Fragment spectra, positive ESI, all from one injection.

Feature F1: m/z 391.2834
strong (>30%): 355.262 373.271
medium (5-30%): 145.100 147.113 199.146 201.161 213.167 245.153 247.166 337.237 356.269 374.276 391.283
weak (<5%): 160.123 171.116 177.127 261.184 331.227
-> Likely cholic acid, CC(CCC(=O)O)C1CCC2C3C(O)CC4CC(O)CCC4(C)C3CC(O)C12C or a close isomer (C24H40O5, [M+H-H2O]+). Likely class: Steroids and steroid derivatives. tR 4.2 min.
Peak formulas, by exact mass: 145.100 C11H13+; 171.116 C13H15+; 177.127 C12H17O+; 245.153 C16H21O2+; 261.184 C17H25O2+; 331.227 C21H31O3+ (loss of C3H8O); 337.237 C20H33O4+ (loss of C4H6); 355.262 C24H35O2+ (loss of 2 H2O); 391.283 C24H39O4+ (precursor)
Candidates, with the chance of each: cholic acid, CC(CCC(=O)O)C1CCC2C3C(O)CC4CC(O)CCC4(C)C3CC(O)C12C as [M+H-H2O]+ 35%; CC(CCC(=O)O)C1CCC2C3CCC4CC(O)CCC4(C)C34OC4CC12C as [M+H]+ 4%; 3beta-Hydroxy-11-oxo-5beta-cholan-24-oic Acid, CC(CCC(=O)O)C1CCC2C3CCC4CC(O)CCC4(C)C3C(=O)CC12C as [M+H]+ 4%; CC(CCC(=O)O)C1CCC2C3C(O)CC4CC(O)CCC4(C)C3C(O)CC12C as [M+H-H2O]+ 4%; 3alpha,12alpha,15alpha-Trihydroxy-5beta-cholan-24-oic Acid, CC(CCC(=O)O)C1CC(O)C2C3CCC4CC(O)CCC4(C)C3CC(O)C12C as [M+H-H2O]+ 4%; other 49%

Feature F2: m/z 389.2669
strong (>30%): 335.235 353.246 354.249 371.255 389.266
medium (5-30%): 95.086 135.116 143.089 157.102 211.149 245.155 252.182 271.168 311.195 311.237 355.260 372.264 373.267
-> Likely formula C24H36O4 ([M+H]+, ion C24H37O4+). Likely class: Steroids and steroid derivatives. tR 4.2 min.
Peak formulas, by exact mass: 95.086 C7H11+; 135.116 C10H15+; 157.102 C12H13+; 211.149 C16H19+; 245.155 C16H21O2+; 271.168 C18H23O2+; 311.237 C22H31O+ (loss of C2H6O3); 335.235 C24H31O+ (loss of 3 H2O); 353.246 C24H33O2+ (loss of 2 H2O); 371.255 C24H35O3+ (loss of H2O); 389.266 C24H37O4+ (precursor)
Candidates, with the chance of each: 3,12-Diketocholanic acid, CC(CCC(=O)O)C1CCC2C3CCC4CC(=O)CCC4(C)C3CC(=O)C12C as [M+H]+ 7%; 7-Ketodeoxycholic acid, CC(CCC(=O)O)C1CCC2C3C(=O)CC4CC(O)CCC4(C)C3CC(O)C12C as [M+H-H2O]+ 4%; other 89%

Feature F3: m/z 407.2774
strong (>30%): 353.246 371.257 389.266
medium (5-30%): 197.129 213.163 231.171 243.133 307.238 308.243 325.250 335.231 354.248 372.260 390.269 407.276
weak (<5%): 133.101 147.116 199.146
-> Ion formula C24H39O5+; adduct and structure open. A better scan would help confirm this. tR 4.2 min.
Peak formulas, by exact mass: 133.101 C10H13+; 147.116 C11H15+; 213.163 C16H21+; 325.250 C23H33O+ (loss of CH6O4); 353.246 C24H33O2+ (loss of 3 H2O); 371.257 C24H35O3+ (loss of 2 H2O); 389.266 C24H37O4+ (loss of H2O); 407.276 C24H39O5+ (precursor)

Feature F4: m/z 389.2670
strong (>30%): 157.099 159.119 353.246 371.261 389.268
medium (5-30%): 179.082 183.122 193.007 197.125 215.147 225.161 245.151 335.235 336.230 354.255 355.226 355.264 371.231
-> Best ion formula, uncertain: C24H37O4+. tR 4.2 min.

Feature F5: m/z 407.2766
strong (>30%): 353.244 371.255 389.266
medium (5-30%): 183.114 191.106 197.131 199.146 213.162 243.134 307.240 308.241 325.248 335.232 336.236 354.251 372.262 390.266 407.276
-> Ion formula C24H39O5+; adduct and structure open. A better scan would help confirm this. tR 4.3 min.

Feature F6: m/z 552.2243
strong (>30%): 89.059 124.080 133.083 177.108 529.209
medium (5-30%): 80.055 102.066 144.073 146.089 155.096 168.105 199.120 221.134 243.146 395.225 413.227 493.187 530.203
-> Small ions: 89.059 C4H9O2+. Often a marker: 89.059 (polyethylene glycol unit); isomers are possible. tR 4.4 min.

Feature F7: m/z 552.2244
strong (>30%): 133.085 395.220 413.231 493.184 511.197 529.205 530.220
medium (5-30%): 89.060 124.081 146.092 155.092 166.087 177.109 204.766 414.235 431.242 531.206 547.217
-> Small ions: 146.092 C5H12N3O2+, 89.060 C4H9O2+. Often a marker: 89.060 (polyethylene glycol unit); isomers are possible. tR 4.4 min.

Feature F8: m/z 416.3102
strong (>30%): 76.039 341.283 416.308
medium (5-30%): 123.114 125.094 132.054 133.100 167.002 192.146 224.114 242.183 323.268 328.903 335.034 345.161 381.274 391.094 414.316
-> Losses from the precursor: H2O + NH3 to 381.274. Small ions: 76.039 C2H6NO2+. tR 4.4 min.

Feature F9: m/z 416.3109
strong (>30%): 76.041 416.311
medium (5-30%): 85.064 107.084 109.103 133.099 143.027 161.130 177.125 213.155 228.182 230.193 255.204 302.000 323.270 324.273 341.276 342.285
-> No confident match or formula. tR 4.4 min.

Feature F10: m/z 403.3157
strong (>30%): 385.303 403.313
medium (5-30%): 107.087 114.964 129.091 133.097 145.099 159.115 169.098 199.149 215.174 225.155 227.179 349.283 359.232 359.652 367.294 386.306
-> Losses from the precursor: H2O to 385.303, 2 H2O to 367.294, 3 H2O to 349.283. Small ions: 133.097 C5H13N2O2+, 107.087 C8H11+. tR 4.4 min.

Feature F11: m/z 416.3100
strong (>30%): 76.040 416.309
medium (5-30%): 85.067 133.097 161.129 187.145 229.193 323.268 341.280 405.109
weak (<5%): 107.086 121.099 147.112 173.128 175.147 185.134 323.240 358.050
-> Losses from the precursor: C2H5NO2 to 341.280. Small ions: 147.112 C6H15N2O2+, 133.097 C5H13N2O2+, 107.086 C8H11+, 76.040 C2H6NO2+. tR 4.5 min.

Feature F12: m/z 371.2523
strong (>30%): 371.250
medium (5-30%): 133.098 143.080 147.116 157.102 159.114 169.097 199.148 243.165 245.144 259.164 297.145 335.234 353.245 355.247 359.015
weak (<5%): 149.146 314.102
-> Small ions: 157.102 C12H13+. Ranked ion formulas (unconfirmed): C19H35N2O5+, score 0.47. tR 4.5 min.

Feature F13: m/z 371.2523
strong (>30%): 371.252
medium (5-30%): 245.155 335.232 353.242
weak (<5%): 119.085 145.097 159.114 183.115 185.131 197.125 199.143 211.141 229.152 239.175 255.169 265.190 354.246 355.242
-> Best ion formula, uncertain: C19H35N2O5+. A better scan would help confirm this. tR 4.5 min.
Peak formulas, by exact mass: 119.085 C9H11+; 145.097 C6H13N2O2+; 159.114 C7H15N2O2+; 199.143 C10H19N2O2+; 239.175 C13H23N2O2+; 245.155 C16H21O2+; 255.169 C13H23N2O3+; 265.190 C15H25N2O2+; 335.232 C19H31N2O3+ (loss of 2 H2O); 353.242 C19H33N2O4+ (loss of H2O); 371.252 C19H35N2O5+ (precursor)

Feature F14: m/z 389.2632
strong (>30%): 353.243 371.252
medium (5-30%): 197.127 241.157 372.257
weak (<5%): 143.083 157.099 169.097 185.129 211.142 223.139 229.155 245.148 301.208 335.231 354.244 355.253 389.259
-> Losses from the precursor: H2O to 371.252, 2 H2O to 353.243. tR 4.5 min.

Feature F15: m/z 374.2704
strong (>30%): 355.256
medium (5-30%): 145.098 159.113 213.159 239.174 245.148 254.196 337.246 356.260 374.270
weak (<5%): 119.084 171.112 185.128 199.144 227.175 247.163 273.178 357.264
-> Best ion formula, uncertain: C23H36NO3+. A better scan would help confirm this. Some main peaks are unassigned, so the spectrum may be mixed. tR 4.5 min.

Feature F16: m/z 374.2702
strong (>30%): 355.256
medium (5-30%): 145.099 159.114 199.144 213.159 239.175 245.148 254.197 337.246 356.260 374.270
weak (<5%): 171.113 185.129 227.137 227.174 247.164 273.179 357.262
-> Best ion formula, uncertain: C23H36NO3+. A better scan would help confirm this. Some main peaks are unassigned, so the spectrum may be mixed. tR 4.6 min.

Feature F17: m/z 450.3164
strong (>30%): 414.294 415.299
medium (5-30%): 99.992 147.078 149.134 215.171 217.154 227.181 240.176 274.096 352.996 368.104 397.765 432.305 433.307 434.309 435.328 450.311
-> Best ion formula, uncertain: C33H40N+. Possibly formed in the source. tR 4.7 min.

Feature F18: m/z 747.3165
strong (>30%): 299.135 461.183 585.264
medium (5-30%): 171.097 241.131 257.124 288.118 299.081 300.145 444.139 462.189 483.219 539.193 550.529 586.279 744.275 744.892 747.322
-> Losses from the precursor: C6H10O5 to 585.264. tR 4.8 min.

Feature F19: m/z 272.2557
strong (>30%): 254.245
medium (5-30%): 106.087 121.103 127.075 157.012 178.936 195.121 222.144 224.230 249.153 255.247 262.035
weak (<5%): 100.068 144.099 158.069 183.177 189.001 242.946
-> Losses from the precursor: H2O to 254.245. tR 4.9 min.

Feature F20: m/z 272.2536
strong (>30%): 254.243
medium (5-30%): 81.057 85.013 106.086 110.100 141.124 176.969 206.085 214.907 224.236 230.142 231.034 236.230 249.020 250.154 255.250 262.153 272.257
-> Losses from the precursor: H2O to 254.243. tR 4.9 min.

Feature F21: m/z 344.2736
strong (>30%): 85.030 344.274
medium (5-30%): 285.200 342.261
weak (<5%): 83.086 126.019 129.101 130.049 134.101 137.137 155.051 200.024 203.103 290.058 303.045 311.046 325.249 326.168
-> Losses from the precursor: C3H9N to 285.200. Small ions: 126.019 C5H4NO3+, 85.030 C4H5O2+, 83.086 C6H11+. tR 4.9 min.

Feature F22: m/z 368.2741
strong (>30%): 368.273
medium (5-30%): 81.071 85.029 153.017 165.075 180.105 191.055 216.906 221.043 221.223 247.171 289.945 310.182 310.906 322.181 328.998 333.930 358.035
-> Small ions: 85.029 C4H5O2+, 81.071 C6H9+. tR 4.9 min.

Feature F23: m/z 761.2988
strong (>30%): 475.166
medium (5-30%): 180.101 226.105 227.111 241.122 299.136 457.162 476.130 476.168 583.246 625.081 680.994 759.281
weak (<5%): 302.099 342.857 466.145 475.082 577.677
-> Best ion formula, uncertain: C39H45N4O12+. A better scan would help confirm this. tR 4.9 min.
Peak formulas, by exact mass: 241.122 C16H17O2+; 466.145 C20H24N3O10+; 476.130 C21H22N3O10+
Candidates for C39H44N4O12 [M+H]+, with the chance of each: Bilirubin glucuronide, C=CC1=C(C)C(=Cc2[nH]c(Cc3[nH]c(C=C4NC(=O)C(C)=C4C=C)c(C)c3CCC(=O)O)c(CCC(=O)OC3OC(C(=O)O)C(O)C(O)C3O)c2C)NC1=O 15%; mono(glucosyluronic acid)bilirubin, C=CC1=C(C)C(=Cc2[nH]c(Cc3[nH]c(C=C4NC(=O)C(C)=C4C=C)c(C)c3CCC(=O)OC3OC(C(=O)O)C(O)C(O)C3O)c(CCC(=O)O)c2C)NC1=O 9%; C=CC1=C(C)C(=Cc2[nH]c(Cc3[nH]c(C=C4NC(=O)C(C)=C4C=C)c(C)c3CCC(=O)OC3C(O)C(O)OC(C(=O)O)C3O)c(CCC(=O)O)c2C)NC1=O 5%; C=CC1=C(C)C(=Cc2[nH]c(Cc3[nH]c(C=C4NC(=O)C(C)=C4C=C)c(C)c3CCC(=O)O)c(CCC(=O)OC3C(O)OC(C(=O)O)C(O)C3O)c2C)NC1=O 4%; C=CC1=C(C)C(=Cc2[nH]c(Cc3[nH]c(C=C4NC(=O)C(C)=C4C=C)c(C)c3CCC(=O)O)c(CCC(=O)OC3C(O)C(O)OC(C(=O)O)C3O)c2C)NC1=O 3%; other 64%

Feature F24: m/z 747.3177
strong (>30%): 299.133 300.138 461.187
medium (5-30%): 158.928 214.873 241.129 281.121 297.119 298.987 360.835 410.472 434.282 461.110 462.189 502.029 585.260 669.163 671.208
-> Best ion formula, uncertain: C39H47N4O11+. A better scan would help confirm this. tR 4.9 min.
Peak formulas, by exact mass: 299.133 C11H23O9+
Candidates for C39H46N4O11 [M+H]+, with the chance of each: C=CC1=C(C)C(=Cc2[nH]c(Cc3[nH]c(C=C4NC(=O)C(C)=C4C=C)c(C)c3CCC(=O)OCC3OC(O)C(O)C(O)C3O)c(CCC(=O)O)c2C)NC1=O 25%; C=CC1=C(C)C(=Cc2[nH]c(Cc3[nH]c(C=C4NC(=O)C(C)=C4C=C)c(C)c3CCC(=O)O)c(CCC(=O)OC3OC(CO)C(O)C(O)C3O)c2C)NC1=O 4%; other 71%

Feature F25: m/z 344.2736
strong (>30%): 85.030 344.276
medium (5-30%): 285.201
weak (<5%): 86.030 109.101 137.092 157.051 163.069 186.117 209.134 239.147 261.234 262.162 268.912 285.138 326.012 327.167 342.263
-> Losses from the precursor: C3H9N to 285.201. Small ions: 109.101 C8H13+. tR 4.9 min.

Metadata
Organism or sample type: Homo sapiens
MS platform: impact
Time: day 2
Method: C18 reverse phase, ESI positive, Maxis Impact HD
Material: feces
Clinical group: healthy
Extract: ethanol-water (9:1)
Dataset: Malawi Legume Study
MassIVE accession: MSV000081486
